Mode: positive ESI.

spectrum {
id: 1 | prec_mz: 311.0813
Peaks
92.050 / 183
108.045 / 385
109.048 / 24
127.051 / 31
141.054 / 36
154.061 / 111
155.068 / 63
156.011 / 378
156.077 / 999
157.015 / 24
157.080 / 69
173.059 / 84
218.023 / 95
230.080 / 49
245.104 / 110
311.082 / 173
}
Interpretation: [M+H]+ of C12H14N4O4S, probably Sulfadimethoxine, COc1cc(NS(=O)(=O)c2ccc(N)cc2)nc(OC)n1. RT = 4.3 min.
Possible structures for C12H14N4O4S [M+H]+ (probability): Sulfadimethoxine, COc1cc(NS(=O)(=O)c2ccc(N)cc2)nc(OC)n1 (79%); sulphamoprine, COc1cc(OC)nc(NS(=O)(=O)c2ccc(N)cc2)n1 (9%); Sulfadoxine, COc1ncnc(NS(=O)(=O)c2ccc(N)cc2)c1OC (5%); not listed (7%)
Fragment ions: 92.050: C6H6N+ from *c1ccc(N)cc1; 108.045: C6H6NO+; 154.061: C6H8N3O2+ from *Nc1cc(OC)nc(OC)n1; 156.011: C6H6NO2S+ from *S(=O)(=O)c1ccc(N)cc1; 156.077: C6H10N3O2+ from *Nc1cc(OC)nc(OC)n1; 218.023: C6H8N3O4S+ from *S(=O)(=O)Nc1cc(OC)nc(OC)n1; 245.104: C12H13N4O2+ (loss of H2O2S); 311.082: precursor

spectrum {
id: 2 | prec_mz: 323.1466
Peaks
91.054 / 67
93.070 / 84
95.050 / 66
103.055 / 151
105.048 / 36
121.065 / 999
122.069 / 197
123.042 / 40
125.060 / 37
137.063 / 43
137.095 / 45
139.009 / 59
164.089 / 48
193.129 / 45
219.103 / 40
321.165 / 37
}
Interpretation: Low-mass fragments fit 103.055 C8H7+, 95.050 C6H7O+, 93.070 C7H9+, 91.054 C7H7+. Formula: undetermined. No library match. RT = 4.6 min

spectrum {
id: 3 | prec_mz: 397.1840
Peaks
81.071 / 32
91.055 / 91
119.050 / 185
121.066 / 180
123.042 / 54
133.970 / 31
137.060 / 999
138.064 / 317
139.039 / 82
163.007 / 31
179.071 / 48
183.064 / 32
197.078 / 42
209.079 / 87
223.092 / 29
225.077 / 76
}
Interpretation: Low-mass fragments fit 139.039 C7H7O3+, 91.055 C7H7+. Formula: undetermined. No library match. RT = 5.1 min

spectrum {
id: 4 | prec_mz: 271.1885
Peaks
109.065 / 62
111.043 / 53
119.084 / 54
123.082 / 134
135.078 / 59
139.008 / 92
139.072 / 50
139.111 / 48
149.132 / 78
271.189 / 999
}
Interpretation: Tentative composition C15H27O4+. A better scan would help confirm this. RT = 5.4 min

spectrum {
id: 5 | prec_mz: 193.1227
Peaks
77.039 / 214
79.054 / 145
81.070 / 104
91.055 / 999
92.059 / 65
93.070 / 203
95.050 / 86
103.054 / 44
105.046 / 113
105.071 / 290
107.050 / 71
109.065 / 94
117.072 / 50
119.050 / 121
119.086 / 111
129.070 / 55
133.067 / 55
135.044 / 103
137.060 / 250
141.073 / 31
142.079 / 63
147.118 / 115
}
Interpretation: Tentatively Senkyunolide A, CCCCC1OC(=O)C2=C1CCC=C2 (C12H16O2, [M+H]+). RT = 5.9 min.
Possible structures for C12H16O2 [M+H]+ (probability): Senkyunolide A, CCCCC1OC(=O)C2=C1CCC=C2 (57%); 3-butan-2-yl-4,5-dihydro-3H-2-benzofuran-1-one, CCC(C)C1OC(=O)C2=C1CCC=C2 (5%); not listed (38%)
Fragment ions: 77.039: C6H5+ (loss of C6H12O2); 79.054: C6H7+ (loss of C6H10O2); 81.070: C6H9+ (loss of C6H8O2); 91.055: C7H7+ (loss of C5H10O2); 93.070: C7H9+ (loss of C5H8O2); 95.050: C6H7O+ (loss of C6H10O); 103.054: C8H7+ (loss of C4H10O2); 107.050: C7H7O+ (loss of C5H10O); 109.065: C7H9O+ (loss of C5H8O); 119.050: C8H7O+ (loss of C4H10O); 119.086: C9H11+ (loss of C3H6O2); 129.070: C10H9+ (loss of C2H8O2); 135.044: C8H7O2+ (loss of C4H10); 147.118: C11H15+ (loss of CH2O2)

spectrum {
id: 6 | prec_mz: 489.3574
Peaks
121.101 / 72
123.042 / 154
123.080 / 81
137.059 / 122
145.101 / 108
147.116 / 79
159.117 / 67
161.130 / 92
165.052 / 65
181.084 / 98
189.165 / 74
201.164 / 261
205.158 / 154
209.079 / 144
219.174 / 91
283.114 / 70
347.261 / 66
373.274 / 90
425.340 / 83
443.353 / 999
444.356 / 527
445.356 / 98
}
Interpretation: Likely euscaphic acid, CC1CCC2(C(=O)O)CCC3(C)C(=CCC4C5(C)CC(O)C(O)C(C)(C)C5CCC43C)C2C1(C)O or a close isomer (C30H48O5, [M+H]+). RT = 6.9 min.
Possible structures for C30H48O5 [M+H]+ (probability): euscaphic acid, CC1CCC2(C(=O)O)CCC3(C)C(=CCC4C5(C)CC(O)C(O)C(C)(C)C5CCC43C)C2C1(C)O (46%); Asiatic Acid, CC1CCC2(C(=O)O)CCC3(C)C(=CCC4C5(C)CC(O)C(O)C(C)(CO)C5CCC43C)C2C1C (15%); bayogenin, CC1(C)CCC2(C(=O)O)CCC3(C)C(=CCC4C5(C)CC(O)C(O)C(C)(CO)C5CCC43C)C2C1 (10%); arjunic acid, CC1(C)CCC2(C(=O)O)CCC3(C)C(=CCC4C5(C)CC(O)C(O)C(C)(C)C5CCC43C)C2C1O (6%); CC1C2=C3CCC4C5(C)CC(O)C(O)C(C)(C)C5CCC4(C)C3(C)CCC2(C(=O)O)CCC1(C)O (4%); not listed (19%)
Fragment ions: 121.101: C9H13+; 145.101: C11H13+; 147.116: C11H15+; 159.117: C12H15+; 189.165: C14H21+; 201.164: C15H21+; 205.158: C14H21O+; 219.174: C15H23O+; 373.274: C24H37O3+ (loss of C6H12O2); 425.340: C29H45O2+ (loss of CH2O2 + H2O); 443.353: C29H47O3+ (loss of CH2O2); 444.356: C29H48O3+•

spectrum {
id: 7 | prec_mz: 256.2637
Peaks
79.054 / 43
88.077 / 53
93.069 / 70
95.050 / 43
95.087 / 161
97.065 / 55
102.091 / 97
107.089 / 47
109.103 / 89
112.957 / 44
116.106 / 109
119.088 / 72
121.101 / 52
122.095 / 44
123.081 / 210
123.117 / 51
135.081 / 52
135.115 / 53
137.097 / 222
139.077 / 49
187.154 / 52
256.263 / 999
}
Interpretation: Tentative composition C16H34NO+. A better scan would help confirm this. RT = 8.3 min

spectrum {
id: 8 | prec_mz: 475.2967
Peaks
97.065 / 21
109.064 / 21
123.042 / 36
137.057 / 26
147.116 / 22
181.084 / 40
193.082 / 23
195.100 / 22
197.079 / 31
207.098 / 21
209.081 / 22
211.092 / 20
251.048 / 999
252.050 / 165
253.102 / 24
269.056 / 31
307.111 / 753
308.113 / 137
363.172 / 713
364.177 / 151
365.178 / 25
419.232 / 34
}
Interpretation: Ion C28H44O4P+, likely [M+H]+ of C28H43O4P; structure open. RT = 8.3 min.
Possible structures for C28H43O4P [M+H]+ (probability): bis(2,4-ditert-butylphenyl) hydrogen phosphate, CC(C)(C)c1ccc(OP(=O)(O)Oc2ccc(C(C)(C)C)cc2C(C)(C)C)c(C(C)(C)C)c1 (30%); bis(2,6-ditert-butylphenyl) hydrogen phosphate, CC(C)(C)c1cccc(C(C)(C)C)c1OP(=O)(O)Oc1c(C(C)(C)C)cccc1C(C)(C)C (7%); CC(C)(C)CC(C)(C)c1ccc(OP(=O)(O)Oc2ccc(C(C)(C)CC(C)(C)C)cc2)cc1 (4%); bis(3,5-ditert-butylphenyl) hydrogen phosphate, CC(C)(C)c1cc(OP(=O)(O)Oc2cc(C(C)(C)C)cc(C(C)(C)C)c2)cc(C(C)(C)C)c1 (3%); not listed (56%)
Fragment ions: 307.111: C16H20O4P+ (loss of C12H24); 363.172: C20H28O4P+ (loss of C8H16)

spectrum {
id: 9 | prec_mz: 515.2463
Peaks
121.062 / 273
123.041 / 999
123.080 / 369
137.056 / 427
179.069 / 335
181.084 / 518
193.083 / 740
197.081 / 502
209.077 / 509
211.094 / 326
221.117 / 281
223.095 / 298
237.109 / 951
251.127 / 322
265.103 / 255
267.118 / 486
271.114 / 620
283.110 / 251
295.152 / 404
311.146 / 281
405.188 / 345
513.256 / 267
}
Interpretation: Ion C23H40NaO11+, likely [M+Na]+ of C23H40O11; structure open. RT = 9.5 min.
Fragment ions: 211.094: C9H16NaO4+; 221.117: C13H17O3+; 251.127: C14H19O4+; 265.103: C12H18NaO5+; 271.114: C11H20NaO6+; 311.146: C14H24NaO6+

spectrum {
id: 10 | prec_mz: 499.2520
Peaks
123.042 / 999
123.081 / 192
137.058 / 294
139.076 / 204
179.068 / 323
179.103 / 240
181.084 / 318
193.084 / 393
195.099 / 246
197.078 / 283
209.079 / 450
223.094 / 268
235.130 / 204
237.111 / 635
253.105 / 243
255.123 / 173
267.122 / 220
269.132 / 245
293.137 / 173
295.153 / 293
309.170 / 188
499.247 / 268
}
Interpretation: Candidate ion formulas, none certain: C23H40NaO10+ (score 0.15, explains 100%). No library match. RT = 9.9 min

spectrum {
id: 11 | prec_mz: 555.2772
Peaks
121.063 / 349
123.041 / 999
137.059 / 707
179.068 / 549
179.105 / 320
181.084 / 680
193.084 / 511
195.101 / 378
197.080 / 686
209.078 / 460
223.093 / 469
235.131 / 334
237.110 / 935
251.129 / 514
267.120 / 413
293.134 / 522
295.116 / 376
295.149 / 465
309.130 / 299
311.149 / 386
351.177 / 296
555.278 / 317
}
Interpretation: Candidate ion formulas, none certain: C26H44NaO11+ (score 0.15, explains 100%). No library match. RT = 10.0 min

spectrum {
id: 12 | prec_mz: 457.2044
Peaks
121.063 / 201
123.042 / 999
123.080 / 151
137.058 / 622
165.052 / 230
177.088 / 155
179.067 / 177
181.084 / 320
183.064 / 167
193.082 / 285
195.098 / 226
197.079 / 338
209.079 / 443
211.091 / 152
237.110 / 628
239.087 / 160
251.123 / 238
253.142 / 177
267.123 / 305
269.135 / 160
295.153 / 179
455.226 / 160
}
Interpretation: Ion C20H34NaO10+, likely [M+Na]+ of C20H34O10; structure open. RT = 10.1 min.
Fragment ions: 183.064: C9H11O4+; 269.135: C12H22NaO5+ (loss of C8H12O5)

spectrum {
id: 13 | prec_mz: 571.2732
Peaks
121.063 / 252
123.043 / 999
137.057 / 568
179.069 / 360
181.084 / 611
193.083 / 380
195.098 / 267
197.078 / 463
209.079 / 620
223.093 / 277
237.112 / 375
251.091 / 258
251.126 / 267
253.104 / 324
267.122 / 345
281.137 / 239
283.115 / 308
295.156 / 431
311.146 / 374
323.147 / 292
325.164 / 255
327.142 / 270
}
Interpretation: Candidate ion formulas, none certain: C26H44NaO12+ (score 0.14, explains 100%). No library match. RT = 10.3 min

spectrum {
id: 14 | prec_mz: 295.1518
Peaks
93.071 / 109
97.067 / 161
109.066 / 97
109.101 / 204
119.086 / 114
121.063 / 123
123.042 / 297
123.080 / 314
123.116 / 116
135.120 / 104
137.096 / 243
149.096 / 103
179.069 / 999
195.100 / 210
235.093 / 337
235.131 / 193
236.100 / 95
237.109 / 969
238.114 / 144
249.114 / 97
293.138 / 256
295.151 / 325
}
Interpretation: Tentative composition C14H24NaO5+. A better scan would help confirm this. RT = 10.4 min.
Possible structures for C14H24O5 [M+Na]+ (probability): 1,2-bis[(4S)-2,2-dimethyl-1,3-dioxolan-4-yl]but-3-en-2-ol, C=CC(O)(CC1COC(C)(C)O1)C1COC(C)(C)O1 (10%); not listed (90%)
Fragment ions: 93.071: C7H9+; 109.066: C7H9O+ (loss of C7H15NaO4); 109.101: C8H13+ (loss of C6H11NaO5); 119.086: C9H11+ (loss of C5H13NaO5); 123.116: C9H15+ (loss of C5H9NaO5); 137.096: C9H13O+ (loss of C5H11NaO4); 149.096: C10H13O+ (loss of C4H11NaO4); 235.093: C11H16NaO4+ (loss of C3H8O)

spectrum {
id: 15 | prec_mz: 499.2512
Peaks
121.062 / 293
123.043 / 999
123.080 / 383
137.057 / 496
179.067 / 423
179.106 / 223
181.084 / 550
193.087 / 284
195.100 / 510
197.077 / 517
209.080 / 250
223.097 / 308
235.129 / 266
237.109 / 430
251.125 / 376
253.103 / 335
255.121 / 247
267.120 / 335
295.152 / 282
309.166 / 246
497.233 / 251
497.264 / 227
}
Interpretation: Candidate ion formulas, none certain: C23H40NaO10+ (score 0.16, explains 100%). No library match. RT = 10.5 min

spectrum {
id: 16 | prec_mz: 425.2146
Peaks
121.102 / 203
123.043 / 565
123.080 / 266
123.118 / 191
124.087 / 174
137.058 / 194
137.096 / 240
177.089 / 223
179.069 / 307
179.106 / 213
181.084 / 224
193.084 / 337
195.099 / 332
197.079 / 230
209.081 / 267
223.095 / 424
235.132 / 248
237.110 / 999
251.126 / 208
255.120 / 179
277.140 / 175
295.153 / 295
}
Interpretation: Ion C20H34NaO8+, likely [M+Na]+ of C20H34O8; structure open. A better scan would help confirm this. RT = 10.6 min.
Fragment ions: 121.102: C9H13+; 123.118: C9H15+; 137.096: C9H13O+; 179.106: C11H15O2+; 255.120: C11H20NaO5+ (loss of C9H14O3); 277.140: C14H22NaO4+ (loss of C6H12O4)

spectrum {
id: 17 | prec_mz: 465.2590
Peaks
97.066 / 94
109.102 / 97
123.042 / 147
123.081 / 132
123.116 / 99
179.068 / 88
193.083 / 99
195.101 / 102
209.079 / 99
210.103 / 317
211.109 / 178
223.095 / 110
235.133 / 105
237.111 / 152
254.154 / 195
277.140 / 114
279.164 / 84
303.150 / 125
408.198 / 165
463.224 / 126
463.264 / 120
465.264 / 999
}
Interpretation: Low-mass fragments fit 123.116 C9H15+, 109.102 C8H13+, 97.066 C6H9O+. Formula: undetermined. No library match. RT = 10.6 min

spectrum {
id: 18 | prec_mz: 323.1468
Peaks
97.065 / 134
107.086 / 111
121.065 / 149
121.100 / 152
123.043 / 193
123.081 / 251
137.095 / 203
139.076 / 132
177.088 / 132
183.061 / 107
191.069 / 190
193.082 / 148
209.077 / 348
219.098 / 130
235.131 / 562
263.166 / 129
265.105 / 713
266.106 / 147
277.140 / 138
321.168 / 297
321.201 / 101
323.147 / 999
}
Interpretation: Tentative composition C15H24NaO6+. A better scan would help confirm this. RT = 10.7 min.
Fragment ions: 97.065: C6H9O+; 107.086: C8H11+; 137.095: C9H13O+ (loss of C6H11NaO5); 139.076: C8H11O2+ (loss of C7H13NaO4); 183.061: C7H12NaO4+ (loss of C8H12O2); 191.069: C9H12NaO3+ (loss of C6H12O3); 219.098: C11H16NaO3+ (loss of C4H8O3); 265.105: C12H18NaO5+ (loss of C3H6O); 277.140: C14H22NaO4+ (loss of CH2O2); 323.147: precursor

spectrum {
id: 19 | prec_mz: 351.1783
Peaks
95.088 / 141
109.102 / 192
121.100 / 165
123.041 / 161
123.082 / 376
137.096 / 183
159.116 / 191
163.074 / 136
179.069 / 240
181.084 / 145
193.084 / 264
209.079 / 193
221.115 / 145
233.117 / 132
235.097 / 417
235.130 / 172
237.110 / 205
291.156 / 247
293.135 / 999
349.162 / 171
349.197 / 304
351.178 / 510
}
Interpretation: Ion C17H28NaO6+, likely [M+Na]+ of C17H28O6; structure open. RT = 10.7 min.
Fragment ions: 109.102: C8H13+; 121.100: C9H13+; 137.096: C9H13O+; 159.116: C12H15+ (loss of C5H13NaO6); 163.074: C8H12NaO2+ (loss of C9H16O4); 221.115: C11H18NaO3+ (loss of C6H10O3); 233.117: C14H17O3+ (loss of C3H11NaO3); 291.156: C15H24NaO4+ (loss of C2H4O2); 293.135: C14H22NaO5+ (loss of C3H6O); 351.178: precursor

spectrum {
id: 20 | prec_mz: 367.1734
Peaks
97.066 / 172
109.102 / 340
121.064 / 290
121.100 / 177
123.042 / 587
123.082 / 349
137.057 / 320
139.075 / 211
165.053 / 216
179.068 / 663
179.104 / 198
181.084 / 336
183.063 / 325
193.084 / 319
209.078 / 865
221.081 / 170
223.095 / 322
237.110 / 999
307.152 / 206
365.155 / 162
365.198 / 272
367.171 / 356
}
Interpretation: Tentative composition C17H28NaO7+. This spectrum alone may not be enough to confirm it. RT = 10.8 min.
Fragment ions: 97.066: C6H9O+; 109.102: C8H13+; 121.100: C9H13+; 139.075: C8H11O2+; 179.104: C9H16NaO2+ (loss of C8H12O5); 183.063: C7H12NaO4+ (loss of C10H16O3); 307.152: C15H24NaO5+ (loss of C2H4O2); 367.171: precursor

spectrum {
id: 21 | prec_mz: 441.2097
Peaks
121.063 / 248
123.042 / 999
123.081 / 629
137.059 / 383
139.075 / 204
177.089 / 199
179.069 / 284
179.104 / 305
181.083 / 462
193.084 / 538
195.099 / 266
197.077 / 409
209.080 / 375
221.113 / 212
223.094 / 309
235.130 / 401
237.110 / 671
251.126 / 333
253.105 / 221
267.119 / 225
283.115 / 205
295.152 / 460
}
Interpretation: Ion C20H34NaO9+, likely [M+Na]+ of C20H34O9; structure open. RT = 10.8 min.
Fragment ions: 139.075: C8H11O2+; 179.104: C9H16NaO2+; 251.126: C12H20NaO4+ (loss of C8H14O5); 253.105: C11H18NaO5+ (loss of C9H16O4); 283.115: C12H20NaO6+ (loss of C8H14O3)

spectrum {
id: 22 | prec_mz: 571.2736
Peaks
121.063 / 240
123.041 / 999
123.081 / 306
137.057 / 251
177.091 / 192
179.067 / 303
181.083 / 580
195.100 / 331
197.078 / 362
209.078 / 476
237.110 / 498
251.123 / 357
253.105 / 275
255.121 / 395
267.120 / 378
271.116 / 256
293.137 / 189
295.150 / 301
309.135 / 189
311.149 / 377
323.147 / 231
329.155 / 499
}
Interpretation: Formula: undetermined. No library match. RT = 10.8 min

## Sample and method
Source given for the study: Homo sapiens
Instrument: maXis
Preparation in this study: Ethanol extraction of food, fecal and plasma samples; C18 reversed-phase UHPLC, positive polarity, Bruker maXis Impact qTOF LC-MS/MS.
This injection: extract: ethanol; method: C18 RP-UHPLC, positive polarity, Bruker maXis Impact; material: olive.oil
Dataset: CIAO C18-LC-MS/MS Positive Polarity
Repository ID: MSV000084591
